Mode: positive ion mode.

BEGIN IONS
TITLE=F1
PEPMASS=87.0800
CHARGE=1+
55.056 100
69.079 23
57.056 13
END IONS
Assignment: Best ion formula, uncertain: C5H11O+. A better scan would help confirm this. Much of the strong signal is not assigned to this ion. Retention 13.6 min.

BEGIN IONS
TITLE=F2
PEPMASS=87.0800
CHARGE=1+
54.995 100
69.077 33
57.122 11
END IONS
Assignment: Ion formula C5H11O+; adduct and structure open. A better scan would help confirm this. Much of the strong signal is not assigned to this ion. Retention 13.6 min.

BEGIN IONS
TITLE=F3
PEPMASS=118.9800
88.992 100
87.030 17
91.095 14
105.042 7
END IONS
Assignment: Likely inorganic or metal-containing ion. A better scan would help confirm this. Estimated probability 0.78. Retention 13.7 min.

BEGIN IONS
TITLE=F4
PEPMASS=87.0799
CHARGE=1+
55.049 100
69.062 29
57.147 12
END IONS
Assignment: Ion formula C5H11O+; adduct and structure open. A better scan would help confirm this. Much of the strong signal is not assigned to this ion. Retention 13.7 min.

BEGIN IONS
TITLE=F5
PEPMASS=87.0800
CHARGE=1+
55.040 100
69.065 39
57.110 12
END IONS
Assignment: Ion formula C5H11O+; adduct and structure open. A better scan would help confirm this. Much of the strong signal is not assigned to this ion. Retention 13.7 min.

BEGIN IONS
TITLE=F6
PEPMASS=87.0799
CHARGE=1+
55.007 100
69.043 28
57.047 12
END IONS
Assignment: Best ion formula, uncertain: C5H11O+. A better scan would help confirm this. Much of the strong signal is not assigned to this ion. Retention 13.7 min.

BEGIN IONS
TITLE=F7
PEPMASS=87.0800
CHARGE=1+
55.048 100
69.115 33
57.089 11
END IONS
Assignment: Ion formula C5H11O+; adduct and structure open. A better scan would help confirm this. Much of the strong signal is not assigned to this ion. Retention 13.8 min.

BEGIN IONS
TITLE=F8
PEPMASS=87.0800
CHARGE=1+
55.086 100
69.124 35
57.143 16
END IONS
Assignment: Ion formula C5H11O+; adduct and structure open. A better scan would help confirm this. Much of the strong signal is not assigned to this ion. Retention 13.8 min.

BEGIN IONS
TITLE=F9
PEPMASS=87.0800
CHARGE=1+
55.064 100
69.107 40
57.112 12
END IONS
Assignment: Best ion formula, uncertain: C5H11O+. A better scan would help confirm this. Much of the strong signal is not assigned to this ion. Retention 13.8 min.

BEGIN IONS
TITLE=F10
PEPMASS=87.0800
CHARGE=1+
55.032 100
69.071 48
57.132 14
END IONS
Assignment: Ion formula C5H11O+; adduct and structure open. A better scan would help confirm this. Much of the strong signal is not assigned to this ion. Retention 13.9 min.

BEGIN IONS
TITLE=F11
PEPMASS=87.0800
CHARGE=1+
55.054 100 C4H7+ (CH4O lost)
69.084 45
57.166 16
END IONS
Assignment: C5H11O+; most likely C5H10O as [M+H]+. No structure assigned. A better scan would help confirm this. Estimated probability 0.77. Retention 13.9 min.
Candidates for C5H10O [M+H]+, with the chance of each: 2-methylbutanal, CCC(C)C=O: 26% | 3-Pentanone, CCC(=O)CC: 4% | Methyl isopropyl ketone, CC(=O)C(C)C: 3% | none of these: 67%

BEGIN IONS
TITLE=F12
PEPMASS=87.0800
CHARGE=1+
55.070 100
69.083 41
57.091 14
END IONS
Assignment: Best ion formula, uncertain: C5H11O+. A better scan would help confirm this. Much of the strong signal is not assigned to this ion. Retention 14.0 min.

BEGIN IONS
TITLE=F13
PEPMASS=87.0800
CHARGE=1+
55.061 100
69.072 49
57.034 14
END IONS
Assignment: Ion formula C5H11O+; adduct and structure open. A better scan would help confirm this. Much of the strong signal is not assigned to this ion. Retention 14.0 min.

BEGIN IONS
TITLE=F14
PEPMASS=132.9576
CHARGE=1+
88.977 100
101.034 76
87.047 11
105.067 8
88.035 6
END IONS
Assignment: Likely inorganic or metal-containing ion. A better scan would help confirm this. Estimated probability 0.59. Retention 14.0 min.

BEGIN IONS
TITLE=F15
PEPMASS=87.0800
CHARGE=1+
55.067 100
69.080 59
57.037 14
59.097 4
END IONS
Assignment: Best ion formula, uncertain: C5H11O+. A better scan would help confirm this. Much of the strong signal is not assigned to this ion. Retention 14.0 min.

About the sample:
Instrument: LTQ Orbitrap Velos (Thermo Scientific)
Run type: pooled QC
Data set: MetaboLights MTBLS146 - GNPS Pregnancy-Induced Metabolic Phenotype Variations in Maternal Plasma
